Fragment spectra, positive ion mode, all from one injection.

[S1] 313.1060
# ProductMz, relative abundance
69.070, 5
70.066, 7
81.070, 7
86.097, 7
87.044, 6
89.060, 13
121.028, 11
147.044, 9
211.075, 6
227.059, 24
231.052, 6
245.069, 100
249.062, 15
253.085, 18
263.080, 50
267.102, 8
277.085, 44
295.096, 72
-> Best ion formula, uncertain: C18H17O5+. Much of the strong signal is not assigned to this ion. Observed at 192 s.

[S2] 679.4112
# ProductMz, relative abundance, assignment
73.065, 3, 
87.044, 17, C4H7O2+
89.060, 100, C4H9O2+ from *CCOCCO
131.070, 4, C6H11O3+
133.086, 50, 
175.096, 2, 
177.112, 10, C8H17O4+ from *CCOCCOCCOCCO
-> [M+H]+ of C30H62O16, probably HO-PEG15-OH, OCCOCCOCCOCCOCCOCCOCCOCCOCCOCCOCCOCCOCCOCCOCCO. Class: Organooxygen compounds. Observed at 192 s.
Candidates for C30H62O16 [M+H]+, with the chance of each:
  HO-PEG15-OH, OCCOCCOCCOCCOCCOCCOCCOCCOCCOCCOCCOCCOCCOCCOCCO 0.86
  not listed 0.14

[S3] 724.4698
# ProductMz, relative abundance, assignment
73.065, 2, 
87.044, 19, C4H7O2+
89.060, 100, C4H9O2+
103.039, 14, C4H7O3+
131.070, 6, C6H11O3+
133.086, 58, 
147.065, 3, 
175.097, 3, 
177.112, 15, C8H17O4+
447.347, 3, 
-> Best ion formula, uncertain: C32H70NO16+. Observed at 192 s.
Candidates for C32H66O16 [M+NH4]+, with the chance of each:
  OCCOCCOCCOCCOCCOCCOCCOCCCCOCCOCCOCCOCCOCCOCCOCCO (in silico) 0.11
  CCOCCOCCOCCOCCOCCOCCOCCOCCOCCOCCOCCOCCOCCOCCOCCO 0.04
  not listed 0.85

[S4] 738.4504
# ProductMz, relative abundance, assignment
59.050, 4, C3H7O+
79.054, 5, C6H7+
81.034, 7, C5H5O+
83.049, 5, C5H7O+
87.044, 38, C4H7O2+
89.060, 100, C4H9O2+
103.039, 84, C4H7O3+
103.075, 4, 
107.070, 4, 
117.091, 4, 
131.070, 11, C6H11O3+
133.086, 65, 
147.065, 11, C6H11O4+
175.097, 6, C8H15O4+
177.112, 16, C8H17O4+
191.091, 6, C8H15O5+
235.117, 4, 
447.347, 6, 
-> Likely formula C32H64O17 ([M+NH4]+, ion C32H68NO17+). This scan alone may not settle the call. Observed at 193 s.

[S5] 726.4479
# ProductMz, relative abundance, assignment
59.050, 9, C3H7O+
73.065, 3, 
87.044, 87, C4H7O2+
89.060, 100, C4H9O2+
90.063, 4, 
103.039, 6, C4H7O3+
103.075, 10, C5H11O2+
113.060, 4, 
121.086, 3, 
131.070, 25, C6H11O3+
133.086, 62, 
134.089, 3, 
147.102, 3, 
175.096, 16, C8H15O4+
177.112, 16, C8H17O4+
207.123, 3, 
219.123, 4, 
447.347, 3, 
-> Likely formula C31H64O17 ([M+NH4]+, ion C31H68NO17+). Class: Glycerolipids. Observed at 195 s.
Candidates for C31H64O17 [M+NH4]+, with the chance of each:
  OCCOCCOCCOCCOCCOCCOCCOCC(O)COCCOCCOCCOCCOCCOCCOCCO (in silico) 0.07
  OCCOCCOCCOCCOCCOCCOCCOCCOCC(O)COCCOCCOCCOCCOCCOCCO (in silico) 0.03
  not listed 0.90

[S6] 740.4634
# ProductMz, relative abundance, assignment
73.065, 2, 
87.044, 18, C4H7O2+
89.060, 100, C4H9O2+ from *CCOCCO
117.091, 2, 
131.070, 5, C6H11O3+
133.086, 55, 
175.096, 3, 
177.112, 12, C8H17O4+ from *CCOCCOCCOCCO
-> [M+NH4]+ of C32H66O17, probably HO-PEG16-OH, OCCOCCOCCOCCOCCOCCOCCOCCOCCOCCOCCOCCOCCOCCOCCOCCO. Observed at 195 s.
Candidates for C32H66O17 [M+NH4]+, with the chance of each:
  HO-PEG16-OH, OCCOCCOCCOCCOCCOCCOCCOCCOCCOCCOCCOCCOCCOCCOCCOCCO 0.84
  not listed 0.16

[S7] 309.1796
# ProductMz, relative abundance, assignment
55.055, 17, C4H7+
72.081, 4, 
83.086, 43, C6H11+
86.096, 8, C5H12N+
87.044, 3, 
89.060, 4, 
96.044, 27, C5H6NO+
126.091, 100, C7H12NO+
127.095, 3, 
130.086, 4, C6H12NO2+
132.102, 4, 
138.091, 8, C8H12NO+
166.086, 68, C9H12NO2+
167.090, 3, 
184.097, 20, C9H14NO3+
291.170, 44, C16H23N2O3+
292.173, 3, 
309.180, 43, C16H25N2O4+ (precursor)
-> Ion formula C16H25N2O4+; adduct and structure open. Class: Carboxylic acids and derivatives. This scan alone may not settle the call. Observed at 196 s.

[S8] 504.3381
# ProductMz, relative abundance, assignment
73.065, 53, C4H9O+
87.044, 12, C4H7O2+
89.060, 100, C4H9O2+
90.063, 3, 
107.070, 2, 
117.091, 65, C6H13O2+
118.094, 2, 
131.070, 3, 
133.086, 55, 
134.089, 2, 
161.117, 16, C8H17O3+
177.112, 14, C8H17O4+
447.347, 3, 
487.311, 4, 
-> Tentatively CCOCCOCCOCCOCCOCCOCCOCCOCCOCCOCCO (C22H46O11, [M+NH4]+). Observed at 197 s.
Candidates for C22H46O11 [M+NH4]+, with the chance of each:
  CCOCCOCCOCCOCCOCCOCCOCCOCCOCCOCCO 0.62
  not listed 0.38

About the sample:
Species: Homo sapiens
Mass spectrometer: Q Exactive
Study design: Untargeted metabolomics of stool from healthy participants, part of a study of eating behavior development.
Clinical group: healthy
Method: C18 RP-UHPLC, Q Exactive, positive mode
Extract: ethanol-water (9:1)
Material: stool
Data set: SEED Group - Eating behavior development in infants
